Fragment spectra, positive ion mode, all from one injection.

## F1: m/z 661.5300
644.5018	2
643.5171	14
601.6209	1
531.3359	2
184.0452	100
Best ion formula, uncertain: C36H74N2O6P+. This scan alone may not settle the call. It comes off at 888 s.

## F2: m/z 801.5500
784.6599	26
784.0303	16
782.7428	3
728.4905	9	C46H66NO6+ loss of C2H7N3
727.3893	1
672.4510	1
616.2308	2
560.1832	4
504.0613	2
219.1823	100	C9H23N4O2+
203.1596	5
[M+NH4]+ of C48H69N3O6; a weak lead is Irganox 3114, CC(C)(C)c1cc(Cn2c(=O)n(Cc3cc(C(C)(C)C)c(O)c(C(C)(C)C)c3)c(=O)n(Cc3cc(C(C)(C)C)c(O)c(C(C)(C)C)c3)c2=O)cc(C(C)(C)C)c1O or something close to it. This scan alone may not settle the call. Confidence 0.67. It comes off at 868 s.
Chance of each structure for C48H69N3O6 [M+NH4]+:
- 0.31 Irganox 3114, CC(C)(C)c1cc(Cn2c(=O)n(Cc3cc(C(C)(C)C)c(O)c(C(C)(C)C)c3)c(=O)n(Cc3cc(C(C)(C)C)c(O)c(C(C)(C)C)c3)c2=O)cc(C(C)(C)C)c1O
- 0.69 none of these

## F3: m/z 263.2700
245.2270	3
245.1912	3
245.1537	6
245.1173	4
217.1598	2
217.1227	3
205.1218	1
205.0845	2
203.1073	3
175.1119	2
151.0757	2
146.1540	1
137.0961	2
132.1385	100	C7H18NO+ loss of C7H17NO
123.0805	2
113.0594	2
109.1011	2
104.9922	15
Best ion formula, uncertain: C14H35N2O2+. Confidence 0.74. It comes off at 976 s.

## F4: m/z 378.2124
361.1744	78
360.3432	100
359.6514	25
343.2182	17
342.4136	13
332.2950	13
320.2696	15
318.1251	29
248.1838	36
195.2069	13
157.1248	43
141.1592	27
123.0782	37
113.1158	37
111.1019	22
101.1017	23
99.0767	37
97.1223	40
Best ion formula, uncertain: C17H32NO8+. This scan alone may not settle the call. It comes off at 814 s.

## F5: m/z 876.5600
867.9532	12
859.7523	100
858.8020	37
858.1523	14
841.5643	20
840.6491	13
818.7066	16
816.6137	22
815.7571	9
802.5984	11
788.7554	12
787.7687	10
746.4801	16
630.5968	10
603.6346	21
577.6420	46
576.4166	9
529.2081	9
Best ion formula, uncertain: C45H83NO13P+. It comes off at 896 s.

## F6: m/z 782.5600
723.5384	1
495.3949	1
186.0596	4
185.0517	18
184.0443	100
Best ion formula, uncertain: C44H79NO8P+. What was isolated is the M+2 isotope of that ion. It comes off at 1013 s.

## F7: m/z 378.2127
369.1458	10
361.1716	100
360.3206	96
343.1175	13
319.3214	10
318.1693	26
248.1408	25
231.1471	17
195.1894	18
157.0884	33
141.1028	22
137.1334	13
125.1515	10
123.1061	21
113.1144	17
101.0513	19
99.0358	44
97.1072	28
Low-mass fragments fit 141.1028 C7H13N2O+, 137.1334 C10H17+. It comes off at 996 s.

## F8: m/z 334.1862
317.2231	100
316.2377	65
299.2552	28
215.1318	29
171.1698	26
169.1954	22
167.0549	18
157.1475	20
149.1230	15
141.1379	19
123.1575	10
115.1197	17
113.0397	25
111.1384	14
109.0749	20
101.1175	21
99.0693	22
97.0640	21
Low-mass fragments fit 141.1379 C8H17N2+. It comes off at 751 s.

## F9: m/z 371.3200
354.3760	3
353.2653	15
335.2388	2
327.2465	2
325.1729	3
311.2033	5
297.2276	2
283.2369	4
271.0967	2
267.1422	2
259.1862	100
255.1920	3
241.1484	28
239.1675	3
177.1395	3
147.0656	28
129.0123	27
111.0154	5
Likely siloxane background ion. This scan alone may not settle the call. Confidence 0.93. It comes off at 704 s.

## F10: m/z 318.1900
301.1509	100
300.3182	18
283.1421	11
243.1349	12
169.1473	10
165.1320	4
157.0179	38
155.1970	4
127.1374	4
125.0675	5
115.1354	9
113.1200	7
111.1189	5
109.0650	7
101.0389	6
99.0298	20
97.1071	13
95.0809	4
Composition C15H28NO6+; not identified further. This scan alone may not settle the call. It comes off at 675 s.

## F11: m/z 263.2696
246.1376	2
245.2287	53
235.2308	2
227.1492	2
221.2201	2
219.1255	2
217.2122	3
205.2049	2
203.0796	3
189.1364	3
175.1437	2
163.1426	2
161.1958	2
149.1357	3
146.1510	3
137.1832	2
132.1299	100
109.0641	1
Best ion formula, uncertain: C14H35N2O2+. This scan alone may not settle the call. Some main peaks are unassigned, so the spectrum may be mixed. It comes off at 615 s.

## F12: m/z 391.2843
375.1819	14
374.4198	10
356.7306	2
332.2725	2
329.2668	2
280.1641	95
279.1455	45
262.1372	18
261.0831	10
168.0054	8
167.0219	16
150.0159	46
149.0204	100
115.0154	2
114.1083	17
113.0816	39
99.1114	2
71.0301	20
Best ion formula, uncertain: C24H39O4+. Some main peaks are unassigned, so the spectrum may be mixed. It comes off at 707 s.

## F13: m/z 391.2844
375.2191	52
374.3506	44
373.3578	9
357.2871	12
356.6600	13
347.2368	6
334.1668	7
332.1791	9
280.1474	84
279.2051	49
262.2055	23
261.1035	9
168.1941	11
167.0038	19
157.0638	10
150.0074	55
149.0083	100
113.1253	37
Best ion formula, uncertain: C24H39O4+. This scan alone may not settle the call. Some main peaks are unassigned, so the spectrum may be mixed. It comes off at 769 s.

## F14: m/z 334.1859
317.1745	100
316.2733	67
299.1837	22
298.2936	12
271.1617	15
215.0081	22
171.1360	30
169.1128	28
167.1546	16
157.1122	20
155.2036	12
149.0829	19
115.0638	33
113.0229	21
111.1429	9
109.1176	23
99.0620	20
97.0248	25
Low-mass fragments fit 167.1546 C10H19N2+, 113.0229 C5H5O3+. It comes off at 825 s.

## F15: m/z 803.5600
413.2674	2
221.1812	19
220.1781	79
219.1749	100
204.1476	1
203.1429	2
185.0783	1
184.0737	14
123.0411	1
Best ion formula, uncertain: C48H73N4O6+. What was isolated is the M+2 isotope of that ion. Confidence 0.50. It comes off at 869 s.

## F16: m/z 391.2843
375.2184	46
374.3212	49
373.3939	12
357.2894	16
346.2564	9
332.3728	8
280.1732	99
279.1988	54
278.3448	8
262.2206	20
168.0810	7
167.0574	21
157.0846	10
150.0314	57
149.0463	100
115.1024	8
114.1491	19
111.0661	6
Best ion formula, uncertain: C24H39O4+. This scan alone may not settle the call. Some main peaks are unassigned, so the spectrum may be mixed. It comes off at 861 s.

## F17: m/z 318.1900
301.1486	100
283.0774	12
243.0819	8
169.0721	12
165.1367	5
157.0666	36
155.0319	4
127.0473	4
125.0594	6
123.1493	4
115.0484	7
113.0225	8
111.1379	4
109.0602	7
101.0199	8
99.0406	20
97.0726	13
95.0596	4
Composition C15H28NO6+; not identified further. This scan alone may not settle the call. Some main peaks are unassigned, so the spectrum may be mixed. It comes off at 833 s.

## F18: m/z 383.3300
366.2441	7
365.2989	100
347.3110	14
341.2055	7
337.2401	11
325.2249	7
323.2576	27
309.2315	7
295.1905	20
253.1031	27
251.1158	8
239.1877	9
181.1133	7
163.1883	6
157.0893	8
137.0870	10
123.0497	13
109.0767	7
Best ion formula, uncertain: C27H43O+. This scan alone may not settle the call. It comes off at 681 s.

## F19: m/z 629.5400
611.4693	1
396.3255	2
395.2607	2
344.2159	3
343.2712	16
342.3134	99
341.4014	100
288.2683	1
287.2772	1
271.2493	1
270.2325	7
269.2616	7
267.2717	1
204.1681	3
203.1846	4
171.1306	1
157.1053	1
Best ion formula, uncertain: C41H71O4+. What was isolated is the M+2 isotope of that ion. It comes off at 1020 s.

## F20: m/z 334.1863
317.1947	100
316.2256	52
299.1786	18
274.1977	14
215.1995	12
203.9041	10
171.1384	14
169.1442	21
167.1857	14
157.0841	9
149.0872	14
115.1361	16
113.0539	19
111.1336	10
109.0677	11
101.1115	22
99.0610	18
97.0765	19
Low-mass fragments fit 171.1384 C10H19O2+, 169.1442 C8H17N4+, 97.0765 C5H9N2+. It comes off at 675 s.

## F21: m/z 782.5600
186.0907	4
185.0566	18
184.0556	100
Best ion formula, uncertain: C44H79NO8P+. What was isolated is the M+2 isotope of that ion. It comes off at 969 s.

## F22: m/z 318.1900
301.1659	100	C15H25O6+ loss of NH3
283.1468	9
243.0359	8
183.1020	4	C10H15O3+ loss of C5H13NO3
169.1626	11
157.0878	42	C11H11N+•
155.1671	6
127.1410	4
125.0638	5
123.1435	4
115.1240	8
113.1468	7
111.1450	4
109.0338	7
101.0744	5
99.0391	18
97.1147	13
95.0646	4
Composition C15H28NO6+; not identified further. This scan alone may not settle the call. Confidence 0.97. It comes off at 639 s.

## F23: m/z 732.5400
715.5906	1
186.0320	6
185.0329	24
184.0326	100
Best ion formula, uncertain: C40H77NO8P+. What was isolated is the M+2 isotope of that ion. It comes off at 1007 s.

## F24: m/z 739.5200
739.5176	21	C39H77KN2O6P+ precursor
680.4426	100	C36H68KNO6P+ loss of C3H9N
556.4497	19
518.4948	3
500.4838	2
451.2264	1
444.2196	4
185.0773	1
184.0736	8
162.9559	69	C2H5KO4P+
Probably SM 34:2;O2, C39H77N2O6P, as [M+K]+. Confidence 0.78. It comes off at 983 s.

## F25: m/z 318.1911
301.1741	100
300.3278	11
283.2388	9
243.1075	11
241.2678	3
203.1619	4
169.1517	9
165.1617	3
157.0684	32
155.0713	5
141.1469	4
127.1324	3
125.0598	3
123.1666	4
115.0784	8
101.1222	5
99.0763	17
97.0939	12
Composition C15H28NO6+; not identified further. This scan alone may not settle the call. Some main peaks are unassigned, so the spectrum may be mixed. It comes off at 893 s.

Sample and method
Sample origin: Homo sapiens
Instrument: LTQ Velos ETD
Study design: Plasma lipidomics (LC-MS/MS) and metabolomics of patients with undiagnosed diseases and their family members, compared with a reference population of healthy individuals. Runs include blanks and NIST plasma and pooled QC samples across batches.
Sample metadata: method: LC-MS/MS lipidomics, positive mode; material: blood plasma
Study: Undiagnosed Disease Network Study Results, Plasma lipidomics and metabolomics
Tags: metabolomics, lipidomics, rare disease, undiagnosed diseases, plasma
